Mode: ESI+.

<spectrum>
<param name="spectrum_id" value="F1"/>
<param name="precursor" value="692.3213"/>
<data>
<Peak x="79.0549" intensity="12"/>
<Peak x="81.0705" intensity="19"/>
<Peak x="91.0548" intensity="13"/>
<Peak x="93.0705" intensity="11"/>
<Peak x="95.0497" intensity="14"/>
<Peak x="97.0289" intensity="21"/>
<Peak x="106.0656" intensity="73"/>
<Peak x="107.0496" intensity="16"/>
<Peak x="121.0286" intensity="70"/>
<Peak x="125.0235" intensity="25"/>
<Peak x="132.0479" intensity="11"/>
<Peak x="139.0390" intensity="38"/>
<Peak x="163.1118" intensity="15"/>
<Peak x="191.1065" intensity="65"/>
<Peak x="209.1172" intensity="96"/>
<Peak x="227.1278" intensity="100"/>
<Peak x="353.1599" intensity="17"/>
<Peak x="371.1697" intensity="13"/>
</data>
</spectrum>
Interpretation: Low-mass fragments fit 163.1118 C11H15O+, 139.0390 C7H7O3+, 125.0235 C6H5O3+, 107.0496 C7H7O+, 106.0656 C7H8N+, 97.0289 C5H5O2+, 95.0497 C6H7O+, 93.0705 C7H9+, 91.0548 C7H7+, 81.0705 C6H9+, 79.0549 C6H7+. Formula: undetermined. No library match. CE 27.5.

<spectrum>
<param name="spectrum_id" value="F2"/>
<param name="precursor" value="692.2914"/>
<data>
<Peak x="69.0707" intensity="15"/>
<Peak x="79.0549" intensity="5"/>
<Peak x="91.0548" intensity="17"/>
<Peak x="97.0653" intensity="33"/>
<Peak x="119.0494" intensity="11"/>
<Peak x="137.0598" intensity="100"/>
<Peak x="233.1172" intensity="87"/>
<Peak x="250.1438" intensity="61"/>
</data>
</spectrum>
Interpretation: Tentative formulas, best first: C34H46NO14+ (score 0.56, explains 86%). Assuming C34H46NO14+: assigned ions: 250.1438 C14H20NO3+, 233.1172 C14H17O3+, 137.0598 C8H9O2+, 119.0494 C8H7O+, 97.0653 C6H9O+, 91.0548 C7H7+, 79.0549 C6H7+, 69.0707 C5H9+. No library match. CE 27.5.

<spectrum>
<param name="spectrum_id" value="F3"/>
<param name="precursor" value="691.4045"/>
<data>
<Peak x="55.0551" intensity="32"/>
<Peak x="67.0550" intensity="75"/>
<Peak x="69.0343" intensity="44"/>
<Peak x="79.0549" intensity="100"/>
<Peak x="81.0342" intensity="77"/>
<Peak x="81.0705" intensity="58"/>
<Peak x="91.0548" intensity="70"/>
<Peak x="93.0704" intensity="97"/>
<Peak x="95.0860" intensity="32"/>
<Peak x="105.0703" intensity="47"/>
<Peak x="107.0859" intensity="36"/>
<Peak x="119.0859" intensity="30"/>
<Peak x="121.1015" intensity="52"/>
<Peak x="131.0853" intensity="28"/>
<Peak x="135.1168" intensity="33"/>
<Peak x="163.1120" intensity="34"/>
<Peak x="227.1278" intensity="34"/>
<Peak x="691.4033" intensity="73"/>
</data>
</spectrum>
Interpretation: Low-mass fragments fit 163.1120 C11H15O+, 135.1168 C10H15+, 121.1015 C9H13+, 119.0859 C9H11+, 107.0859 C8H11+, 105.0703 C8H9+, 95.0860 C7H11+, 93.0704 C7H9+, 91.0548 C7H7+, 81.0705 C6H9+, 81.0342 C5H5O+. Formula: undetermined. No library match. CE 27.5.

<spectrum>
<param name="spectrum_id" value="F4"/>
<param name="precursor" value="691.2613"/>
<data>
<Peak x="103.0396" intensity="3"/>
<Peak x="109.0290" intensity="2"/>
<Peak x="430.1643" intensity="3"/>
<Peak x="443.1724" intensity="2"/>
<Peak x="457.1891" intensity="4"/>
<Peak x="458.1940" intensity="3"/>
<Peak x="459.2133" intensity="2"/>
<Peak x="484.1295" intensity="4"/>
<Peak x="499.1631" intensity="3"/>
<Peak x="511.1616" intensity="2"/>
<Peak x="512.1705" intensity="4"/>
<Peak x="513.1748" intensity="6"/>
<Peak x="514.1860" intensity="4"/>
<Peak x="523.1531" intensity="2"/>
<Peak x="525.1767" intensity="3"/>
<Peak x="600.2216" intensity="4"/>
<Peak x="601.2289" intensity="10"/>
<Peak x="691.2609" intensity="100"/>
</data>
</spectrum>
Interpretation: Low-mass fragments fit 109.0290 C6H5O2+, 103.0396 C4H7O3+. Formula: undetermined. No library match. CE 27.5.

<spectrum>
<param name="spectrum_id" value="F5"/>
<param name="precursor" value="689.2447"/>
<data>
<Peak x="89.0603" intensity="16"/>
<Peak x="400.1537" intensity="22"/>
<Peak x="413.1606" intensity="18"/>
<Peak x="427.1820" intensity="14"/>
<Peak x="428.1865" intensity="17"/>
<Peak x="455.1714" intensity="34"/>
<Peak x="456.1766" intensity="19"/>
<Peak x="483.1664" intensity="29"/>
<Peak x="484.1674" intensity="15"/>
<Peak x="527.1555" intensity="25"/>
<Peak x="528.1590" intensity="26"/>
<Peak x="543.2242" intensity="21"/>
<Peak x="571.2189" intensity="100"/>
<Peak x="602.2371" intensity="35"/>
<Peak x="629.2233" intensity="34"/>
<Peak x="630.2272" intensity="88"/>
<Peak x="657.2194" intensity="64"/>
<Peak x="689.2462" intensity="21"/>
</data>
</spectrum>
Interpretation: Precursor loses CH4O to 657.2194. Low-mass fragments fit 89.0603 C4H9O2+. Formula: undetermined. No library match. CE 27.5.

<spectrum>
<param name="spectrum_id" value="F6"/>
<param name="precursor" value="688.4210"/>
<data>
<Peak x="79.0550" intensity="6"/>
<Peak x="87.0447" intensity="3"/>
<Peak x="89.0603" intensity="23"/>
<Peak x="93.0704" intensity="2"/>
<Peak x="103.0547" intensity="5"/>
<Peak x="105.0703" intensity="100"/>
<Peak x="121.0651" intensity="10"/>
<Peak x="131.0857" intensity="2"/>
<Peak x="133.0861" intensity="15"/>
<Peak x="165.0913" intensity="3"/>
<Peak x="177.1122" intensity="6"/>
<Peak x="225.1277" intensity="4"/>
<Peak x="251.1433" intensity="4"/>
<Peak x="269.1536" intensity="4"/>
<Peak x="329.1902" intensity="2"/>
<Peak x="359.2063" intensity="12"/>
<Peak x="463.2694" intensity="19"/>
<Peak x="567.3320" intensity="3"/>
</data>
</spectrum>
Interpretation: Low-mass fragments fit 133.0861 C6H13O3+, 121.0651 C8H9O+, 105.0703 C8H9+, 89.0603 C4H9O2+. Formula: undetermined. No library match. CE 27.5.

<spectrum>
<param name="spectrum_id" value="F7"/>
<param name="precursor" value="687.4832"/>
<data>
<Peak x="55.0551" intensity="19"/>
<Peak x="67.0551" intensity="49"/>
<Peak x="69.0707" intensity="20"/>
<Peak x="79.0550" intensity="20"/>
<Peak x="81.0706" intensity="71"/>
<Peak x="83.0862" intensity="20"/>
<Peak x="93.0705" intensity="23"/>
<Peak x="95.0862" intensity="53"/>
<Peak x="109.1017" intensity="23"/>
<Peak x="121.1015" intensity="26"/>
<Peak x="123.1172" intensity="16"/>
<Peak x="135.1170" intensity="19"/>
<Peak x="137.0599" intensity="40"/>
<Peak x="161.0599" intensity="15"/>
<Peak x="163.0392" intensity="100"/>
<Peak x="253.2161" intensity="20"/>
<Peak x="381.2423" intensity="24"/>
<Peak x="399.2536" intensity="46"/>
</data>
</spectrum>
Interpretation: Ion formula probably C41H67O8+. CE 27.5.
Assigned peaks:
- 55.0551: C4H7+
- 67.0551: C5H7+
- 69.0707: C5H9+
- 79.0550: C6H7+
- 81.0706: C6H9+
- 83.0862: C6H11+
- 93.0705: C7H9+
- 95.0862: C7H11+
- 109.1017: C8H13+
- 121.1015: C9H13+
- 123.1172: C9H15+
- 135.1170: C10H15+
- 137.0599: C8H9O2+
- 161.0599: C10H9O2+
- 163.0392: C9H7O3+
- 253.2161: C16H29O2+
- 381.2423: C25H33O3+
- 399.2536: C25H35O4+

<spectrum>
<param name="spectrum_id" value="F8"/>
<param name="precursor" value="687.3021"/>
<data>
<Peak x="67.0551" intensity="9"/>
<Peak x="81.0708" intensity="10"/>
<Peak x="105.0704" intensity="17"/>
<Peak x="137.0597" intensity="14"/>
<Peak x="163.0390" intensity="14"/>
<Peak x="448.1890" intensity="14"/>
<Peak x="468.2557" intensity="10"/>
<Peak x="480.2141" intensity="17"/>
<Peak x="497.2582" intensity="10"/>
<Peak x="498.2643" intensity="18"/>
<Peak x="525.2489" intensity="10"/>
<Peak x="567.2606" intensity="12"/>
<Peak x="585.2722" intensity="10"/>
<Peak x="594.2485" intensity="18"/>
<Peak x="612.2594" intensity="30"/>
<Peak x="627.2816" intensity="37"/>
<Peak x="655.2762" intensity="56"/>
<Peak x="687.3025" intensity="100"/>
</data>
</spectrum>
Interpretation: Precursor loses CH4O to 655.2762, C2H4O2 to 627.2816, C6H10O5 to 525.2489. Low-mass fragments fit 105.0704 C8H9+. Formula: undetermined. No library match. CE 27.5.

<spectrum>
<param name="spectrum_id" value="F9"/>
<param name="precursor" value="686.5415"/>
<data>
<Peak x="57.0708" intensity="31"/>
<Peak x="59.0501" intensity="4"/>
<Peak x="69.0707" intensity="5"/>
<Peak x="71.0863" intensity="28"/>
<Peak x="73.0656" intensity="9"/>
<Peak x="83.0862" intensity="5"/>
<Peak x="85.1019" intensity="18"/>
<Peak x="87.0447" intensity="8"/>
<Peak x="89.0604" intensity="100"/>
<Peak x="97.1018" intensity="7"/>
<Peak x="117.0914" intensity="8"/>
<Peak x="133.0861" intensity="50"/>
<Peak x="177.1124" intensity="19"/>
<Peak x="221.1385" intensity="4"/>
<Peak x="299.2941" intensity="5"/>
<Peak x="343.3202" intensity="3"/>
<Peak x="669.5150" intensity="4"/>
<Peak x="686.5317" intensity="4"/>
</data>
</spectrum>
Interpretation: [M+NH4]+ of C35H72O11; a weak lead is CCCCCCCCCCCCCCCOCCOCCOCCOCCOCCOCCOCCOCCOCCOCCO or something close to it. CE 27.5.
Assigned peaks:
- 57.0708: C4H9+
- 69.0707: C5H9+
- 71.0863: C5H11+
- 73.0656: C4H9O+
- 83.0862: C6H11+
- 85.1019: C6H13+
- 87.0447: C4H7O2+
- 89.0604: C4H9O2+
- 97.1018: C7H13+
- 117.0914: C6H13O2+
- 133.0861: C6H13O3+
- 177.1124: C8H17O4+
- 221.1385: C10H21O5+
Candidates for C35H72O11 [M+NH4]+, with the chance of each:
- CCCCCCCCCCCCCCCOCCOCCOCCOCCOCCOCCOCCOCCOCCOCCO: 0.40
- other: 0.60

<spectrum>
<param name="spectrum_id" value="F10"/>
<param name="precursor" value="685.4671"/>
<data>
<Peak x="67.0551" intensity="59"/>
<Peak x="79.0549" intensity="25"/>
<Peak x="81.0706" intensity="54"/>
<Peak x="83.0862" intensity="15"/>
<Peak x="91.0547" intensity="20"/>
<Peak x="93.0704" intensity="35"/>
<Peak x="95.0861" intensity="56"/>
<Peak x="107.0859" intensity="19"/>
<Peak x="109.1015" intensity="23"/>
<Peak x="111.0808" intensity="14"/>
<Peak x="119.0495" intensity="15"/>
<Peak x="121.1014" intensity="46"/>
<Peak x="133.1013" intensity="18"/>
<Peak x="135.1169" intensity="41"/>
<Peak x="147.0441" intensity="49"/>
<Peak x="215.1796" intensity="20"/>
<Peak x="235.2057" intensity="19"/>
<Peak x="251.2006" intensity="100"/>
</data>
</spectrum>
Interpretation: Ion formula probably C41H65O8+. CE 27.5.
Assigned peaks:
- 67.0551: C5H7+
- 79.0549: C6H7+
- 81.0706: C6H9+
- 83.0862: C6H11+
- 91.0547: C7H7+
- 93.0704: C7H9+
- 95.0861: C7H11+
- 107.0859: C8H11+
- 109.1015: C8H13+
- 111.0808: C7H11O+
- 119.0495: C8H7O+
- 121.1014: C9H13+
- 133.1013: C10H13+
- 135.1169: C10H15+
- 147.0441: C9H7O2+
- 215.1796: C16H23+
- 235.2057: C16H27O+
- 251.2006: C16H27O2+

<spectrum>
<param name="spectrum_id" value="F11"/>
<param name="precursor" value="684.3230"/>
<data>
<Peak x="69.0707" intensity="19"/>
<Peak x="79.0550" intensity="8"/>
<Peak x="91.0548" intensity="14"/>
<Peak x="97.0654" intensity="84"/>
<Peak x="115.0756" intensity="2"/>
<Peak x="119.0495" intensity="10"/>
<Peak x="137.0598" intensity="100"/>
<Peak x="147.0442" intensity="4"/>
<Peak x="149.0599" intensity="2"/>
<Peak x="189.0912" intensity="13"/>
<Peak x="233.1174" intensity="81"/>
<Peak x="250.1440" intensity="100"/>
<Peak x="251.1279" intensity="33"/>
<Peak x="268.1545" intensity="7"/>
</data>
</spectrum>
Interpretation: Tentative formulas, best first: C33H50NO14+ (score 0.69, explains 87%). Top candidate: [M+NH4]+ of C33H46O14. Assuming C33H50NO14+: fragment formulas: 268.1545 C14H22NO4+, 251.1279 C14H19O4+, 250.1440 C14H20NO3+, 233.1174 C14H17O3+, 189.0912 C12H13O2+, 147.0442 C9H7O2+, 137.0598 C8H9O2+, 119.0495 C8H7O+, 97.0654 C6H9O+, 91.0548 C7H7+, 79.0550 C6H7+, 69.0707 C5H9+. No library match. CE 27.5.

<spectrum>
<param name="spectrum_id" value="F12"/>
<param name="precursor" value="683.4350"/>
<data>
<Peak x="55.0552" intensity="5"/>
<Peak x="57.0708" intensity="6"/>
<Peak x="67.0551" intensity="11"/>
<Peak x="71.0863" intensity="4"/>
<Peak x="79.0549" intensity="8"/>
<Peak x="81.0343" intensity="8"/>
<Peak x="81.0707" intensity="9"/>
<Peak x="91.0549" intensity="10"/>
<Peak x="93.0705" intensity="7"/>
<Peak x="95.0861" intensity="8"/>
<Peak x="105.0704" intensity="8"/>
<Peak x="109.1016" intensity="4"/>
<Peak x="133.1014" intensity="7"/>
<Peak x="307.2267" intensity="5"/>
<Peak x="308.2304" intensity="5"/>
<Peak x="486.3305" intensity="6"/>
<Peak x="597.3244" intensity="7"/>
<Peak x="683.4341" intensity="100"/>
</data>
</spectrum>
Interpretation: Low-mass fragments fit 133.1014 C10H13+, 109.1016 C8H13+, 105.0704 C8H9+, 95.0861 C7H11+, 93.0705 C7H9+, 91.0549 C7H7+. Formula: undetermined. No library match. CE 27.5.

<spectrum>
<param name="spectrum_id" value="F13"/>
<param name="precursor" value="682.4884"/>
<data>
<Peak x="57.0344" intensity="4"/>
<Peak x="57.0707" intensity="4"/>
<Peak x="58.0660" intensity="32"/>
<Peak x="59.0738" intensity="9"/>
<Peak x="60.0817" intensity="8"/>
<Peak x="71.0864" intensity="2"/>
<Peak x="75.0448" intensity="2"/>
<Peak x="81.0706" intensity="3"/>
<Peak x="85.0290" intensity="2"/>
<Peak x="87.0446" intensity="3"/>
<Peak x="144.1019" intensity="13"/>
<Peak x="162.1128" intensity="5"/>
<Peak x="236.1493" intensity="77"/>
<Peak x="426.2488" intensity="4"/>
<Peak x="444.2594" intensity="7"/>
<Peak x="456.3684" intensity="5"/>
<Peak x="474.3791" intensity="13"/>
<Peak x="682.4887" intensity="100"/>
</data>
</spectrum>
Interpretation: Ion formula probably C38H68NO9+. CE 27.5.
Assigned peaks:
- 57.0344: C3H5O+
- 57.0707: C4H9+
- 58.0660: C3H8N+
- 60.0817: C3H10N+
- 87.0446: C4H7O2+
- 144.1019: C7H14NO2+
- 162.1128: C7H16NO3+
- 236.1493: C10H22NO5+
- 426.2488: C22H36NO7+
- 444.2594: C22H38NO8+
- 456.3684: C26H50NO5+
- 474.3791: C26H52NO6+
- 682.4887: precursor

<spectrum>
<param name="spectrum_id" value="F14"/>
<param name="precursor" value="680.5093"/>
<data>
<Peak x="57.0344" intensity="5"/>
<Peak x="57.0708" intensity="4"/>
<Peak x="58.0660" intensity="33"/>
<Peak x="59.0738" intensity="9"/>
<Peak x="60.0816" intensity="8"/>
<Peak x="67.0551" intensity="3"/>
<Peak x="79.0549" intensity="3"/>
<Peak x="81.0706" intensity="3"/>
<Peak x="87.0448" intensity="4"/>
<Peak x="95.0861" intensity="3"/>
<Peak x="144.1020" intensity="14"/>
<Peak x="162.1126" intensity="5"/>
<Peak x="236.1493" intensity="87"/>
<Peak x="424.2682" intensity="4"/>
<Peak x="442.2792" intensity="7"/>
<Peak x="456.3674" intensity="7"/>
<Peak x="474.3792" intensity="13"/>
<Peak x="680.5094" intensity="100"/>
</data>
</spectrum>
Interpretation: Low-mass fragments fit 162.1126 C7H16NO3+, 144.1020 C7H14NO2+. Formula: undetermined. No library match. CE 27.5.

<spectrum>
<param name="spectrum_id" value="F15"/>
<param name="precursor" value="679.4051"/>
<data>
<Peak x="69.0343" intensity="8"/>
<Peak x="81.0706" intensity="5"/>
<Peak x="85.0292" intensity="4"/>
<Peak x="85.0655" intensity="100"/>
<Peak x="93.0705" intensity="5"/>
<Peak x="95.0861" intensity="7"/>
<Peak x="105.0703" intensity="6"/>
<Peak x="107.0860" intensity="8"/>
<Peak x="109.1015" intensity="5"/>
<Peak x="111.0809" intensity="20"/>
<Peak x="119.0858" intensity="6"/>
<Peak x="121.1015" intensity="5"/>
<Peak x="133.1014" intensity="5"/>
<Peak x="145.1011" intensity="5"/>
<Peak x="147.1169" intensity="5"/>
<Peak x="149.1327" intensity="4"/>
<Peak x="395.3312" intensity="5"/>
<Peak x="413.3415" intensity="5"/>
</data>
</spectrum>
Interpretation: Ion C37H59O11+, likely [M+H]+ of C37H58O11; structure open. CE 27.5.
Assigned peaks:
- 69.0343: C4H5O+
- 81.0706: C6H9+
- 85.0292: C4H5O2+
- 85.0655: C5H9O+
- 93.0705: C7H9+
- 95.0861: C7H11+
- 105.0703: C8H9+
- 107.0860: C8H11+
- 109.1015: C8H13+
- 111.0809: C7H11O+
- 119.0858: C9H11+
- 121.1015: C9H13+
- 133.1014: C10H13+
- 145.1011: C11H13+
- 147.1169: C11H15+
- 149.1327: C11H17+
- 395.3312: C28H43O+
- 413.3415: C28H45O2+

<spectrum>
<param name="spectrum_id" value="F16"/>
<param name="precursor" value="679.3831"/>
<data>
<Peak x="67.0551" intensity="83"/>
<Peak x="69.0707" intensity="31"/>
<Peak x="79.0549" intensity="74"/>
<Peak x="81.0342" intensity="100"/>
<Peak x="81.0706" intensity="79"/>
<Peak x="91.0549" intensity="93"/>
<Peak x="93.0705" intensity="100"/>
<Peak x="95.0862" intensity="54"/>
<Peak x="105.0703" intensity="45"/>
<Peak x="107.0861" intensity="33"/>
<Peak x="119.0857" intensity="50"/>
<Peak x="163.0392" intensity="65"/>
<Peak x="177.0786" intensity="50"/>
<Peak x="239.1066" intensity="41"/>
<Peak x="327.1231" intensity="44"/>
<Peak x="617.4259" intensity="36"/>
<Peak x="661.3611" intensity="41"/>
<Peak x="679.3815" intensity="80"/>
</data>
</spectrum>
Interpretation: Low-mass fragments fit 119.0857 C9H11+, 107.0861 C8H11+, 105.0703 C8H9+, 95.0862 C7H11+, 93.0705 C7H9+, 91.0549 C7H7+. Formula: undetermined. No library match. CE 27.5.

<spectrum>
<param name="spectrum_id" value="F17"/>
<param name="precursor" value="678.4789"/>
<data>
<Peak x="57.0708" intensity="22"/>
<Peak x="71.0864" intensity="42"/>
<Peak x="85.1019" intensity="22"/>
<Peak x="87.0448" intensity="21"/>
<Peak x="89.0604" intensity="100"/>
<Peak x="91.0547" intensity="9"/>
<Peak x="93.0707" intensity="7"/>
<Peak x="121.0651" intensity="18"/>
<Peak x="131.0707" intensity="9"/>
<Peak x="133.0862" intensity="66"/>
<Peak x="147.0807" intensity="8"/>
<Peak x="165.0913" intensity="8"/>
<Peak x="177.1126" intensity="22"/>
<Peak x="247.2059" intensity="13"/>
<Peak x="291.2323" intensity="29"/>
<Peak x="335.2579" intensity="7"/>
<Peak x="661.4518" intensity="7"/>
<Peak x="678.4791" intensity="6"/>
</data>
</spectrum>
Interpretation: [M+NH4]+ of C35H64O11; a weak lead is CCCCCCCCCc1ccc(OCCOCCOCCOCCOCCOCCOCCOCCOCCOCCO)cc1 or something close to it. CE 27.5.
Assigned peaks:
- 57.0708: C4H9+
- 71.0864: C5H11+
- 85.1019: C6H13+
- 87.0448: C4H7O2+
- 89.0604: C4H9O2+
- 91.0547: C7H7+
- 93.0707: C7H9+
- 121.0651: C8H9O+
- 131.0707: C6H11O3+
- 133.0862: C6H13O3+
- 147.0807: C10H11O+
- 165.0913: C10H13O2+
- 177.1126: C8H17O4+
- 247.2059: C17H27O+
- 291.2323: C19H31O2+
- 335.2579: C21H35O3+
- 661.4518: C35H65O11+ (loss of NH3)
- 678.4791: precursor
Candidates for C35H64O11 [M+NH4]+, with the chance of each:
- CCCCCCCCCc1ccc(OCCOCCOCCOCCOCCOCCOCCOCCOCCOCCO)cc1: 0.17
- CCCCCCC(C)(C)c1ccc(OCCOCCOCCOCCOCCOCCOCCOCCOCCOCCO)cc1: 0.14
- CC(C)CC(C)CC(C)c1ccc(OCCOCCOCCOCCOCCOCCOCCOCCOCCOCCO)cc1: 0.06
- other: 0.63

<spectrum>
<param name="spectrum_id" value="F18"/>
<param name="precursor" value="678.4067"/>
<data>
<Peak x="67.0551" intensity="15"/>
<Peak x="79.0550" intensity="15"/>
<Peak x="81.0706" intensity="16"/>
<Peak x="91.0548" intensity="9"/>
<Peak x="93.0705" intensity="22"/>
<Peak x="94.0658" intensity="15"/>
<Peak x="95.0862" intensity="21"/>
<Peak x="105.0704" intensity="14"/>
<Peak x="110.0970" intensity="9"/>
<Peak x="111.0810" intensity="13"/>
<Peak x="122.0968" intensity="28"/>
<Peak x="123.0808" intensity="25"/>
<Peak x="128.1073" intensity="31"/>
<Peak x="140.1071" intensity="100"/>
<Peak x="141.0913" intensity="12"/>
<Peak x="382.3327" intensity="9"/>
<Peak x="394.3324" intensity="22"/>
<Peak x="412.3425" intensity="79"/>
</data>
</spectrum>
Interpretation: Ion formula probably C33H60NO13+. CE 27.5.
Assigned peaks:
- 67.0551: C5H7+
- 79.0550: C6H7+
- 81.0706: C6H9+
- 91.0548: C7H7+
- 93.0705: C7H9+
- 94.0658: C6H8N+
- 95.0862: C7H11+
- 105.0704: C8H9+
- 110.0970: C7H12N+
- 111.0810: C7H11O+
- 122.0968: C8H12N+
- 123.0808: C8H11O+
- 128.1073: C7H14NO+
- 140.1071: C8H14NO+
- 141.0913: C8H13O2+
- 382.3327: C23H44NO3+
- 394.3324: C24H44NO3+
- 412.3425: C24H46NO4+

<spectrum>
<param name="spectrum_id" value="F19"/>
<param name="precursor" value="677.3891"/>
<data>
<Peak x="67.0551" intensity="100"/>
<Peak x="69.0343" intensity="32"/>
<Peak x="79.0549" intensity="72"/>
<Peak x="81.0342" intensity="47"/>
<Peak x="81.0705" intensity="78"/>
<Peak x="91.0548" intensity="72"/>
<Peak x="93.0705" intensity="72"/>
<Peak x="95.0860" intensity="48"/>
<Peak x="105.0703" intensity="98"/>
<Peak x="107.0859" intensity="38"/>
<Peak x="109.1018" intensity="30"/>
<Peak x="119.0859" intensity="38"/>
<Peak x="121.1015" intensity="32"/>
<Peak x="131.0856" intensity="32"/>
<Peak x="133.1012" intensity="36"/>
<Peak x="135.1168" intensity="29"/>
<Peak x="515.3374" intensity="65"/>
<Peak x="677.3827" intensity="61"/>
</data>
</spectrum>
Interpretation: Precursor loses C6H10O5 to 515.3374. Low-mass fragments fit 135.1168 C10H15+, 133.1012 C10H13+, 131.0856 C10H11+, 121.1015 C9H13+, 119.0859 C9H11+, 109.1018 C8H13+, 107.0859 C8H11+, 105.0703 C8H9+, 95.0860 C7H11+, 93.0705 C7H9+, 91.0548 C7H7+, 81.0705 C6H9+, 81.0342 C5H5O+. Formula: undetermined. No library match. CE 27.5.

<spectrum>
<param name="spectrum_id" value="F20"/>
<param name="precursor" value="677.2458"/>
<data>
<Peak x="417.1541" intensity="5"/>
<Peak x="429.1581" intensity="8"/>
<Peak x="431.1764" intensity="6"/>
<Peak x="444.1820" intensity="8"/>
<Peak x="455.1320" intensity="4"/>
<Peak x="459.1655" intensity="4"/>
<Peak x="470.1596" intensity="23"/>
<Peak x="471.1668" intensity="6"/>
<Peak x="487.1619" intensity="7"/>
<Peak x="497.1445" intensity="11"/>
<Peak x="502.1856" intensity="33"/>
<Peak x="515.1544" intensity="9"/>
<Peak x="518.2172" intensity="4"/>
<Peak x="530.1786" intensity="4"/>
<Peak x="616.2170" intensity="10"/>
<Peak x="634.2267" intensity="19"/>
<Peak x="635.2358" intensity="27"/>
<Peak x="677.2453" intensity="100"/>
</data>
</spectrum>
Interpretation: Precursor loses C2H2O to 635.2358. Tentative formulas, best first: C34H37N4O11+ (score 0.20, explains 94%). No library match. CE 27.5.

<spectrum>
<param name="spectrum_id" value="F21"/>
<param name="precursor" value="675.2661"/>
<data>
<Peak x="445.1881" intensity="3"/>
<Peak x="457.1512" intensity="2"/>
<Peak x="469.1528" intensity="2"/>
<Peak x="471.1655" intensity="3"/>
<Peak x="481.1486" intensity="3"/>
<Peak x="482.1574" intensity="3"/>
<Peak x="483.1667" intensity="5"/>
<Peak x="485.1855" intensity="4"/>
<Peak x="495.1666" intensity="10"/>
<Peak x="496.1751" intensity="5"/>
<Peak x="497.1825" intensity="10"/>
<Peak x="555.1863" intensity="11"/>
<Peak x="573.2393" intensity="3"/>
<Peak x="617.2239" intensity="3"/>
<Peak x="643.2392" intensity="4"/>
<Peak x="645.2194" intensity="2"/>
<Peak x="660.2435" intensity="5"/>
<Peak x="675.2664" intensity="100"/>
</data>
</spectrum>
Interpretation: Tentative formulas, best first: C35H39N4O10+ (score 0.42, explains 91%). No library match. CE 27.5.

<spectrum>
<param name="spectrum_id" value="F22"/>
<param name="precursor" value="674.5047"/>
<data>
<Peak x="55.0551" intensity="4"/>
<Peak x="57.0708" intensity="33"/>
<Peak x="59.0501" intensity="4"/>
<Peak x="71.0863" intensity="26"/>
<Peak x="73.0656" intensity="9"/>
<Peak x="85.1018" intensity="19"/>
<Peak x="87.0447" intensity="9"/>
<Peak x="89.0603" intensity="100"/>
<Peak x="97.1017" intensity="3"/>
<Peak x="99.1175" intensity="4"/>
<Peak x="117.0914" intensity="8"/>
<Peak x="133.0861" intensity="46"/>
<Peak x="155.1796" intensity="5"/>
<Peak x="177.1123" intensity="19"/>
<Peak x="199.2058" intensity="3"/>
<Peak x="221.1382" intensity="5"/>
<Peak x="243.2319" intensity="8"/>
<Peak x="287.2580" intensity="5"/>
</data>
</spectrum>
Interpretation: [M+NH4]+ of C33H68O12; a weak lead is CCCCCCCCCCCOCCOCCOCCOCCOCCOCCOCCOCCOCCOCCOCCO or something close to it. Class: Organooxygen compounds. CE 27.5.
Assigned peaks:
- 57.0708: C4H9+
- 59.0501: C3H7O+
- 71.0863: C5H11+
- 73.0656: C4H9O+
- 85.1018: C6H13+
- 87.0447: C4H7O2+
- 89.0603: C4H9O2+
- 117.0914: C6H13O2+
- 133.0861: C6H13O3+
- 155.1796: C11H23+
- 177.1123: C8H17O4+
- 221.1382: C10H21O5+
- 243.2319: C15H31O2+
- 287.2580: C17H35O3+
Candidates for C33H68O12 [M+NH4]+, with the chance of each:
- CCCCCCCCCCCOCCOCCOCCOCCOCCOCCOCCOCCOCCOCCOCCO: 0.65
- other: 0.35

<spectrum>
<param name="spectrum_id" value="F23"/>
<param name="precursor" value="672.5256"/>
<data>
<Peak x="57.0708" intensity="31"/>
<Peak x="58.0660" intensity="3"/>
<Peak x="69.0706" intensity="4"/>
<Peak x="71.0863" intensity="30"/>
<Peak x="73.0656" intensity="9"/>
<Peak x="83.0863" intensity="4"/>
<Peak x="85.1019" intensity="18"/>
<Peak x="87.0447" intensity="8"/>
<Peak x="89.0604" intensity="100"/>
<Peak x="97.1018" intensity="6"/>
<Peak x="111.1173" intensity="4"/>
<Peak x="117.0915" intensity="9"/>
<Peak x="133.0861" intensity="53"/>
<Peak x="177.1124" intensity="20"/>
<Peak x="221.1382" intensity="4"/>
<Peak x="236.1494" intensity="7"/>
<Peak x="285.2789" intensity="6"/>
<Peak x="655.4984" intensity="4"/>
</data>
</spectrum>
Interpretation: [M+NH4]+ of C34H70O11; a weak lead is CCCCCCCCCCCCCCOCCOCCOCCOCCOCCOCCOCCOCCOCCOCCO or something close to it. Class: Organooxygen compounds. CE 27.5.
Assigned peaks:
- 57.0708: C4H9+
- 69.0706: C5H9+
- 71.0863: C5H11+
- 73.0656: C4H9O+
- 83.0863: C6H11+
- 85.1019: C6H13+
- 87.0447: C4H7O2+
- 89.0604: C4H9O2+
- 97.1018: C7H13+
- 117.0915: C6H13O2+
- 133.0861: C6H13O3+
- 177.1124: C8H17O4+
- 221.1382: C10H21O5+
- 236.1494: C10H22NO5+
- 285.2789: C18H37O2+
Candidates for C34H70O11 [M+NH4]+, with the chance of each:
- CCCCCCCCCCCCCCOCCOCCOCCOCCOCCOCCOCCOCCOCCOCCO: 0.59
- other: 0.41

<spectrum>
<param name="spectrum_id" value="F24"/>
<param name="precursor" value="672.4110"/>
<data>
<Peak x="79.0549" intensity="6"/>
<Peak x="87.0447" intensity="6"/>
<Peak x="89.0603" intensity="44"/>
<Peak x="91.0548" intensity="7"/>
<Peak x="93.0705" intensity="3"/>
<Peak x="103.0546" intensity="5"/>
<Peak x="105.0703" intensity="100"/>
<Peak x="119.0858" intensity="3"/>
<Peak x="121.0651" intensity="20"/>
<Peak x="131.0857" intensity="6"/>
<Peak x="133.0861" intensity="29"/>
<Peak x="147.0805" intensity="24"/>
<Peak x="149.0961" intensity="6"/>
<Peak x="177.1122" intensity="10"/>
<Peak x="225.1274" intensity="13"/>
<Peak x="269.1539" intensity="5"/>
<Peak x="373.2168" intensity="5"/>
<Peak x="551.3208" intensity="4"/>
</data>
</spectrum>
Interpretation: Tentative formulas, best first: C38H58NO9+ (score 0.75, explains 90%). Top candidate: [M+H]+ of C38H57NO9. Assuming C38H58NO9+: assigned ions: 269.1539 C18H21O2+, 225.1274 C16H17O+, 149.0961 C10H13O+, 147.0805 C10H11O+, 131.0857 C10H11+, 121.0651 C8H9O+, 105.0703 C8H9+, 103.0546 C8H7+, 91.0548 C7H7+, 87.0447 C4H7O2+, 79.0549 C6H7+. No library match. CE 27.5.

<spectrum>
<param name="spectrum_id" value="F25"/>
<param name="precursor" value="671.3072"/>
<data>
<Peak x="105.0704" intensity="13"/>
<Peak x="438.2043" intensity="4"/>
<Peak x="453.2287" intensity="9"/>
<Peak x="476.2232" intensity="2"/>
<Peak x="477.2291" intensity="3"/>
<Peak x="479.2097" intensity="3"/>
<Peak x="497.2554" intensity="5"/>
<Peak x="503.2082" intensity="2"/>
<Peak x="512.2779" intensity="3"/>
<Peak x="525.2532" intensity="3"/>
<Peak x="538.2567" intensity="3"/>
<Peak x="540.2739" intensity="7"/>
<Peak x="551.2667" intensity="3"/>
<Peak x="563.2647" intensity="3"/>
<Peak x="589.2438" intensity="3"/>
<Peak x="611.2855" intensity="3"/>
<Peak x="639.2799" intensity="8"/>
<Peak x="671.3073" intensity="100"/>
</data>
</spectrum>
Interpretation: Ion C37H43N4O8+, likely [M+H]+ of C37H42N4O8; structure open. CE 27.5.
Assigned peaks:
- 105.0704: C8H9+
- 438.2043: C24H28N3O5+
- 476.2232: C32H30NO3+ (loss of C5H13N3O5)
- 479.2097: C29H27N4O3+ (loss of C8H16O5)
- 503.2082: C30H31O7+ (loss of C7H12N4O)
- 525.2532: C33H35NO5+•
- 538.2567: C29H36N3O7+ (loss of C8H7NO)
- 563.2647: C33H39O8+ (loss of C4H4N4)
- 589.2438: C32H35N3O8+•
- 671.3073: precursor
Candidates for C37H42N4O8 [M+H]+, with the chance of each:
- CCC1c2cc3[nH]c(c(C(=O)C(=O)OC)c4nc(cc5[nH]c(cc(n2)C1C)c(C(C)=O)c5C)C(C)C4CCC(=O)OC)c(C(=O)OC)c3C: 0.11
- CCc1c(C(=O)OC)c2[nH]c1cc1nc(cc3[nH]c(cc4nc(c2CC(=O)OC)C(CCC(=O)OC)C4C)c(C)c3C=O)C(=O)C1(C)CC: 0.08
- other: 0.81

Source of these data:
Organism listed for the study: Adiantum capillus-veneris
Acquired on: Q Exactive
Dataset: Reference metabolome of Adiantum capillus-veneris, several tissues, redundant spectra removed
